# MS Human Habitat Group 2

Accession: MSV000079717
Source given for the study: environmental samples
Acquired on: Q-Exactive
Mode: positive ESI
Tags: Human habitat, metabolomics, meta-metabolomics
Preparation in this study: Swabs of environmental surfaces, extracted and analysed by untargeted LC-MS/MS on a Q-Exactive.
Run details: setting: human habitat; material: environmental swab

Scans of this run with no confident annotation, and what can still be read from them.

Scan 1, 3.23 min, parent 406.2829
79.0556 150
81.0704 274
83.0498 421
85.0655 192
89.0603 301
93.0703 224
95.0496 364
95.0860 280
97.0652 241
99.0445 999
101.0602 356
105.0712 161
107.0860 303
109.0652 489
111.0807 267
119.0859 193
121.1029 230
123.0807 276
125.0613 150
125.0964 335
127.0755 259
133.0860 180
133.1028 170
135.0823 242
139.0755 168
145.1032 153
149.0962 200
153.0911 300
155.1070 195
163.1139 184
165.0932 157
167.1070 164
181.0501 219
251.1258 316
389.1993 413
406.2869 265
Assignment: Low-mass fragments fit 167.1070 C10H15O2+, 155.1070 C9H15O2+, 149.0962 C10H13O+, 133.0860 C6H13O3+, 127.0755 C7H11O2+, 119.0859 C9H11+, 111.0807 C7H11O+, 109.0652 C7H9O+, 107.0860 C8H11+, 101.0602 C5H9O2+, 99.0445 C5H7O2+, 97.0652 C6H9O+, 95.0860 C7H11+, 95.0496 C6H7O+, 93.0703 C7H9+, 89.0603 C4H9O2+, 85.0655 C5H9O+, 83.0498 C5H7O+, 81.0704 C6H9+. Commonly read as 133.0860 (polyethylene glycol unit), 89.0603 (polyethylene glycol unit), though other structures fit.

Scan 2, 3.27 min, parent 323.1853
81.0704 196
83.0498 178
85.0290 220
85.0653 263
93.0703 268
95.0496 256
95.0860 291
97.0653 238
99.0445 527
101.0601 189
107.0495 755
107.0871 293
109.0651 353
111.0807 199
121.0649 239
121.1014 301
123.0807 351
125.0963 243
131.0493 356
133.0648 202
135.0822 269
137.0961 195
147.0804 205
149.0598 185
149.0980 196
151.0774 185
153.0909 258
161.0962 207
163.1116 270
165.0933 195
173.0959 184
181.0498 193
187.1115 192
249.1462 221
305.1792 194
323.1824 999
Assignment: Ranked ion formulas (unconfirmed): C18H27O5+ (score 0.71, explains 86%). If right, neutral C18H26O5, [M+H]+. Assuming C18H27O5+: assigned ions: 187.1115 C13H15O+, 181.0498 C9H9O4+, 173.0959 C12H13O+, 163.1116 C11H15O+, 161.0962 C11H13O+, 153.0909 C9H13O2+, 149.0598 C9H9O2+, 147.0804 C10H11O+, 137.0961 C9H13O+, 133.0648 C9H9O+, 131.0493 C9H7O+, 121.1014 C9H13+, 121.0649 C8H9O+, 111.0807 C7H11O+, 109.0651 C7H9O+, 107.0495 C7H7O+, 101.0601 C5H9O2+, 99.0445 C5H7O2+, 97.0653 C6H9O+, 95.0860 C7H11+, 95.0496 C6H7O+, 93.0703 C7H9+, 85.0653 C5H9O+, 85.0290 C4H5O2+, 83.0498 C5H7O+, 81.0704 C6H9+.

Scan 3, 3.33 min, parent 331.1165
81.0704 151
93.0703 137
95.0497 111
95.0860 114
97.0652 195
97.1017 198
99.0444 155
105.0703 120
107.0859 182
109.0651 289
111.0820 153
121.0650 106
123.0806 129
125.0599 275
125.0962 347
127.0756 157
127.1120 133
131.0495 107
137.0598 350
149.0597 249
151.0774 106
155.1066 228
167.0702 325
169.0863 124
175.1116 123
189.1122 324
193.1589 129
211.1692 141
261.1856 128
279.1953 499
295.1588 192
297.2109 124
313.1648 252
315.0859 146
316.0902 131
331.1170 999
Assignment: Tentative composition C18H19O6+. This scan alone may not settle the call.
Peaks: 331.1170 C18H19O6+ precursor; 315.0859 C17H15O6+ (loss of CH4); 175.1116 C12H15O+ (loss of C6H4O5); 169.0863 C9H13O3+ (loss of C9H6O3); 167.0702 C9H11O3+ (loss of C9H8O3); 149.0597 C9H9O2+ (loss of C9H10O4); 137.0598 C8H9O2+ (loss of C10H10O4); 131.0495 C9H7O+; 127.0756 C7H11O2+; 125.0599 C7H9O2+; 121.0650 C8H9O+; 109.0651 C7H9O+; 107.0859 C8H11+; 105.0703 C8H9+; 99.0444 C5H7O2+; 97.1017 C7H13+; 97.0652 C6H9O+; 95.0860 C7H11+; 95.0497 C6H7O+; 93.0703 C7H9+; 81.0704 C6H9+

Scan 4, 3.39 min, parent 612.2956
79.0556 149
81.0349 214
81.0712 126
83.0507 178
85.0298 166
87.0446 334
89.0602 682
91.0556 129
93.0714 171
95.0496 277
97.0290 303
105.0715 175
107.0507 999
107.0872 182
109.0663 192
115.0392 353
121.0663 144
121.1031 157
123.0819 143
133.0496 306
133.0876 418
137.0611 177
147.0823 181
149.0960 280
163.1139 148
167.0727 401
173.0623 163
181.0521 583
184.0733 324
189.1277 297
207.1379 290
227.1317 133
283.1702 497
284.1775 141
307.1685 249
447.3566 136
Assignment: Low-mass fragments fit 149.0960 C10H13O+, 133.0496 C5H9O4+, 115.0392 C5H7O3+, 97.0290 C5H5O2+, 95.0496 C6H7O+, 89.0602 C4H9O2+, 87.0446 C4H7O2+. Commonly read as 89.0602 (polyethylene glycol unit), though other structures fit.

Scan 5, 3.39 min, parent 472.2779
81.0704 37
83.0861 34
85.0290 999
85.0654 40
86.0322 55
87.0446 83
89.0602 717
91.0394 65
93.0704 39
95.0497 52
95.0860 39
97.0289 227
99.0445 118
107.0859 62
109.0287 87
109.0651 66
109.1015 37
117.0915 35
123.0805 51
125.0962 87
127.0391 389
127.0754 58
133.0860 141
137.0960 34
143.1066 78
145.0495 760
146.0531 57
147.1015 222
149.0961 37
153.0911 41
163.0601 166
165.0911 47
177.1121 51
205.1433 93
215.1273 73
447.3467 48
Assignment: Ranked ion formulas (unconfirmed): C24H39N3NaO5+ (score 0.08, explains 97%). Low-mass fragments fit 147.1015 C7H15O3+, 143.1066 C8H15O2+, 133.0860 C6H13O3+, 127.0754 C7H11O2+, 127.0391 C6H7O3+, 109.0651 C7H9O+, 109.0287 C6H5O2+, 107.0859 C8H11+, 99.0445 C5H7O2+, 97.0289 C5H5O2+, 95.0497 C6H7O+, 91.0394 C3H7O3+, 89.0602 C4H9O2+, 87.0446 C4H7O2+, 85.0290 C4H5O2+. Commonly read as 89.0602 (polyethylene glycol unit), though other structures fit.

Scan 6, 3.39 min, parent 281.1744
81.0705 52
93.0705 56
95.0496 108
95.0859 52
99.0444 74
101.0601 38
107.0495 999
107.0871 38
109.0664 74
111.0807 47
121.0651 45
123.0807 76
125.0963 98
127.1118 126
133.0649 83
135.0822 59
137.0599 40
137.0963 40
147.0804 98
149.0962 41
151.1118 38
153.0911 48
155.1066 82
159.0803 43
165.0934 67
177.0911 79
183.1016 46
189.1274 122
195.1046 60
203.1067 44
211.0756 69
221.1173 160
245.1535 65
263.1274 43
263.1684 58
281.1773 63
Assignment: Likely formula C16H24O4 ([M+H]+, ion C16H25O4+).
Peaks: 281.1773 C16H25O4+ precursor; 245.1535 C16H21O2+ (loss of 2 H2O); 221.1173 C13H17O3+ (loss of C3H8O); 203.1067 C13H15O2+ (loss of C3H10O2); 189.1274 C13H17O+ (loss of C3H8O3); 183.1016 C10H15O3+ (loss of C6H10O); 177.0911 C11H13O2+ (loss of C5H12O2); 155.1066 C9H15O2+ (loss of C7H10O2); 153.0911 C9H13O2+ (loss of C7H12O2); 149.0962 C10H13O+ (loss of C6H12O3); 147.0804 C10H11O+ (loss of C6H14O3); 137.0963 C9H13O+ (loss of C7H12O3); 137.0599 C8H9O2+ (loss of C8H16O2); 133.0649 C9H9O+ (loss of C7H16O3); 127.1118 C8H15O+ (loss of C8H10O3); 121.0651 C8H9O+ (loss of C8H16O3); 111.0807 C7H11O+ (loss of C9H14O3); 107.0495 C7H7O+ (loss of C9H18O3); 99.0444 C5H7O2+ (loss of C11H18O2); 95.0859 C7H11+ (loss of C9H14O4); 95.0496 C6H7O+ (loss of C10H18O3); 93.0705 C7H9+ (loss of C9H16O4); 81.0705 C6H9+

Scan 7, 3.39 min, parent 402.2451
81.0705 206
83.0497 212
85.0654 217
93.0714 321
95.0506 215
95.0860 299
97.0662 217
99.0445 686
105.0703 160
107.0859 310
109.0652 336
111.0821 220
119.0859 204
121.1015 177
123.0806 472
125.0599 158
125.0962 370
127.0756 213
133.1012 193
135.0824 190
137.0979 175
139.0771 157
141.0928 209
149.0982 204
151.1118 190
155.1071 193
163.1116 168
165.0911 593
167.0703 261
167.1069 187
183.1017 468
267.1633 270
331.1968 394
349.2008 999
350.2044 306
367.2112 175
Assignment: Low-mass fragments fit 163.1116 C11H15O+, 155.1071 C9H15O2+, 151.1118 C10H15O+, 133.1012 C10H13+, 127.0756 C7H11O2+, 125.0599 C7H9O2+, 121.1015 C9H13+, 119.0859 C9H11+, 109.0652 C7H9O+, 107.0859 C8H11+, 105.0703 C8H9+, 99.0445 C5H7O2+, 95.0860 C7H11+, 85.0654 C5H9O+, 83.0497 C5H7O+, 81.0705 C6H9+.

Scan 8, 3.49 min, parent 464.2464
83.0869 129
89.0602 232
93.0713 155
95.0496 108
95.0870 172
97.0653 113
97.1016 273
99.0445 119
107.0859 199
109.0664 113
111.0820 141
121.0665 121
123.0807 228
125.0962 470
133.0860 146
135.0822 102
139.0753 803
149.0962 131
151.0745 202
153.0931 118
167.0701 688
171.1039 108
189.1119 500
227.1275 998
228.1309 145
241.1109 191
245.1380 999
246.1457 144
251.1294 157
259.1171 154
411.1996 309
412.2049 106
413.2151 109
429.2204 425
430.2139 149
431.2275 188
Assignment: Tentative composition C21H38NO10+.
Peaks: 259.1171 C12H19O6+; 245.1380 C12H21O5+; 241.1109 C15H15NO2+•; 227.1275 C12H19O4+; 189.1119 C9H17O4+; 171.1039 C12H13N+•; 167.0701 C9H11O3+; 149.0962 C10H13O+; 139.0753 C8H11O2+; 133.0860 C6H13O3+; 107.0859 C8H11+; 99.0445 C5H7O2+; 97.1016 C7H13+; 97.0653 C6H9O+; 95.0496 C6H7O+; 89.0602 C4H9O2+

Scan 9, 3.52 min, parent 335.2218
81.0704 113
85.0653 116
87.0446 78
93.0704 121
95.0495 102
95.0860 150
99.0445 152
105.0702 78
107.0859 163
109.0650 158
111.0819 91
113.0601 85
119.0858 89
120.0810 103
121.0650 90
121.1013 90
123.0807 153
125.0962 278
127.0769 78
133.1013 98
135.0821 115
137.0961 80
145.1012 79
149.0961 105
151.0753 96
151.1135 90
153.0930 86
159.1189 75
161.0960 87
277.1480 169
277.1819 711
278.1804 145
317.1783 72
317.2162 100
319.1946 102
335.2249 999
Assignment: Low-mass fragments fit 149.0961 C10H13O+, 145.1012 C11H13+, 137.0961 C9H13O+, 133.1013 C10H13+, 121.1013 C9H13+, 121.0650 C8H9O+, 120.0810 C8H10N+, 119.0858 C9H11+, 113.0601 C6H9O2+, 109.0650 C7H9O+, 107.0859 C8H11+, 105.0702 C8H9+, 99.0445 C5H7O2+, 95.0860 C7H11+, 95.0495 C6H7O+, 93.0704 C7H9+, 87.0446 C4H7O2+, 85.0653 C5H9O+, 81.0704 C6H9+.

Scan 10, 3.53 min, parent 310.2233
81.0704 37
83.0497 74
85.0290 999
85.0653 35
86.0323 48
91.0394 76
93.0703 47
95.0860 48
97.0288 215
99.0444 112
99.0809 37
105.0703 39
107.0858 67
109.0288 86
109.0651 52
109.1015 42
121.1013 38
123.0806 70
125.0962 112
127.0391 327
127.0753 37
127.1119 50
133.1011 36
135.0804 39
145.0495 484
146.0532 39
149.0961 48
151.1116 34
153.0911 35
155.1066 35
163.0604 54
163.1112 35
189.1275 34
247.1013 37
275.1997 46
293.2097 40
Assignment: [M+NH4]+ of C14H28O6; a weak lead is Octyl beta-D-glucopyranoside, CCCCCCCCOC1OC(CO)C(O)C(O)C1O or something close to it.
Peaks: 163.0604 C6H11O5+ (loss of C8H21NO); 149.0961 C10H13O+ (loss of C4H19NO5); 145.0495 C6H9O4+ (loss of C8H23NO2); 127.1119 C8H15O+ (loss of C6H17NO5); 127.0391 C6H7O3+ (loss of C8H25NO3); 109.1015 C8H13+; 109.0651 C7H9O+; 109.0288 C6H5O2+; 107.0858 C8H11+; 99.0444 C5H7O2+; 97.0288 C5H5O2+; 95.0860 C7H11+; 93.0703 C7H9+; 91.0394 C3H7O3+; 85.0290 C4H5O2+; 83.0497 C5H7O+

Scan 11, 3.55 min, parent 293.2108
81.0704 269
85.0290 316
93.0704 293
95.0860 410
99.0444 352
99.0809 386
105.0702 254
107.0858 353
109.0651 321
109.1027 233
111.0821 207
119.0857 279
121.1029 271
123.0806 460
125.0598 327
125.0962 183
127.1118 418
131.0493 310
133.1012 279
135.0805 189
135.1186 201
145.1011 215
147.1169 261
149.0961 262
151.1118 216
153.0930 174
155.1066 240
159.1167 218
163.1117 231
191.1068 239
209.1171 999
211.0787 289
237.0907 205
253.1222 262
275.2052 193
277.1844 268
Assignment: Likely formula C18H28O3 ([M+H]+, ion C18H29O3+).
Peaks: 209.1171 C12H17O3+ (loss of C6H12); 191.1068 C12H15O2+ (loss of C6H14O); 163.1117 C11H15O+ (loss of C7H14O2); 159.1167 C12H15+ (loss of C6H14O3); 155.1066 C9H15O2+ (loss of C9H14O); 151.1118 C10H15O+ (loss of C8H14O2); 149.0961 C10H13O+ (loss of C8H16O2); 147.1169 C11H15+ (loss of C7H14O3); 145.1011 C11H13+ (loss of C7H16O3); 133.1012 C10H13+ (loss of C8H16O3); 131.0493 C9H7O+ (loss of C9H22O2); 127.1118 C8H15O+ (loss of C10H14O2); 125.0598 C7H9O2+ (loss of C11H20O); 119.0857 C9H11+ (loss of C9H18O3); 109.0651 C7H9O+ (loss of C11H20O2); 107.0858 C8H11+ (loss of C10H18O3); 105.0702 C8H9+ (loss of C10H20O3); 99.0809 C6H11O+ (loss of C12H18O2); 99.0444 C5H7O2+ (loss of C13H22O); 95.0860 C7H11+ (loss of C11H18O3); 93.0704 C7H9+; 85.0290 C4H5O2+; 81.0704 C6H9+

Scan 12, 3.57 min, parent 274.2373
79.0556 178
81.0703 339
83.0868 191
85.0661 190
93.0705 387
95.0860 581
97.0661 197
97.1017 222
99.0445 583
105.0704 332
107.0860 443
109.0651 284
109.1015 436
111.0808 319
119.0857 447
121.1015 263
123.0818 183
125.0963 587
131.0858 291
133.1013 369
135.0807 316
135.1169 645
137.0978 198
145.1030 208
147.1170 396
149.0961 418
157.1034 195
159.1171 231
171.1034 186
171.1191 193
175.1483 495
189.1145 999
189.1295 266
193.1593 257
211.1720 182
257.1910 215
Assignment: Tentative composition C15H32NO3+.
Peaks: 193.1593 C13H21O+ (loss of C2H11NO2); 175.1483 C13H19+ (loss of C2H13NO3); 149.0961 C10H13O+ (loss of C5H19NO2); 147.1170 C11H15+ (loss of C4H17NO3); 135.1169 C10H15+ (loss of C5H17NO3); 133.1013 C10H13+ (loss of C5H19NO3); 131.0858 C10H11+ (loss of C5H21NO3); 121.1015 C9H13+ (loss of C6H19NO3); 119.0857 C9H11+ (loss of C6H21NO3); 111.0808 C7H11O+ (loss of C8H21NO2); 109.1015 C8H13+ (loss of C7H19NO3); 109.0651 C7H9O+ (loss of C8H23NO2); 107.0860 C8H11+ (loss of C7H21NO3); 105.0704 C8H9+ (loss of C7H23NO3); 99.0445 C5H7O2+ (loss of C10H25NO); 97.1017 C7H13+ (loss of C8H19NO3); 95.0860 C7H11+ (loss of C8H21NO3); 93.0705 C7H9+ (loss of C8H23NO3); 81.0703 C6H9+ (loss of C9H23NO3)

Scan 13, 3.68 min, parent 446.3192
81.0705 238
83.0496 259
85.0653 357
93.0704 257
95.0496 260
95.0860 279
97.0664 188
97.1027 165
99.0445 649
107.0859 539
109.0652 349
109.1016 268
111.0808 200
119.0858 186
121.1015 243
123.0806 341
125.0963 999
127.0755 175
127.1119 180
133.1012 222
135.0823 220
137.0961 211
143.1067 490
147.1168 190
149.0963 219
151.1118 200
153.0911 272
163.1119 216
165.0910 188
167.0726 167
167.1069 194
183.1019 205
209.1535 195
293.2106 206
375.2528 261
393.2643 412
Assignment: Low-mass fragments fit 163.1119 C11H15O+, 151.1118 C10H15O+, 149.0963 C10H13O+, 147.1168 C11H15+, 143.1067 C8H15O2+, 137.0961 C9H13O+, 133.1012 C10H13+, 127.1119 C8H15O+, 127.0755 C7H11O2+, 121.1015 C9H13+, 119.0858 C9H11+, 111.0808 C7H11O+, 109.1016 C8H13+, 109.0652 C7H9O+, 107.0859 C8H11+, 99.0445 C5H7O2+, 95.0860 C7H11+, 95.0496 C6H7O+, 93.0704 C7H9+, 85.0653 C5H9O+, 83.0496 C5H7O+, 81.0705 C6H9+.

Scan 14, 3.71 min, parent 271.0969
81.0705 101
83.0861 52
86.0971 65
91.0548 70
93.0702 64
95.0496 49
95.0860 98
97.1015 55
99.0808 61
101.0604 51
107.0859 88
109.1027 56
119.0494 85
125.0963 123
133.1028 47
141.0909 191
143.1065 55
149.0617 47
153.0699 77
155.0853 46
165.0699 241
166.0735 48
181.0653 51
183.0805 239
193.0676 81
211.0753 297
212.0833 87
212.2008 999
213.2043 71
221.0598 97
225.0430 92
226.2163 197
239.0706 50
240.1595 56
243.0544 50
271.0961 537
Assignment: Likely formula C16H14O4 ([M+H]+, ion C16H15O4+).

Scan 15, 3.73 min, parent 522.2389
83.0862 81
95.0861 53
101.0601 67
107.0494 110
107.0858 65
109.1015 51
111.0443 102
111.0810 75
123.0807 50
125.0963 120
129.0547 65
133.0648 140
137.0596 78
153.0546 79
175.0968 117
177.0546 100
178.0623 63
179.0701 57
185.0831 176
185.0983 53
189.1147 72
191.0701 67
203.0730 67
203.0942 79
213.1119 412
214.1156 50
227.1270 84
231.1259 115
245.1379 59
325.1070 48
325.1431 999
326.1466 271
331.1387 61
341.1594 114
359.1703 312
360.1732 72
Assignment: Low-mass fragments fit 153.0546 C8H9O3+, 129.0547 C6H9O3+, 111.0810 C7H11O+, 111.0443 C6H7O2+, 109.1015 C8H13+, 107.0858 C8H11+, 107.0494 C7H7O+, 101.0601 C5H9O2+, 95.0861 C7H11+, 83.0862 C6H11+.

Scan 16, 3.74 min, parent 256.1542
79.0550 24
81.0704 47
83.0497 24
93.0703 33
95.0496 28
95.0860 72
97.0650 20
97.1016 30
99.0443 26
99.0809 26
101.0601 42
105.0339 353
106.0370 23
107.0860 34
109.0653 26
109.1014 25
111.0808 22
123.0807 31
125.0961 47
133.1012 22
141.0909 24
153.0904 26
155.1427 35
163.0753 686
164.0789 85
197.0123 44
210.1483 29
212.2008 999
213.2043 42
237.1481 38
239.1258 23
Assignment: Likely formula C13H18O4 ([M+NH4]+, ion C13H22NO4+). Class: Benzene and substituted derivatives.
Peaks: 163.0753 C10H11O2+ (loss of C3H11NO2); 105.0339 C7H5O+ (loss of C6H17NO3); 101.0601 C5H9O2+ (loss of C8H13NO2); 95.0860 C7H11+ (loss of C6H11NO4); 81.0704 C6H9+ (loss of C7H13NO4)
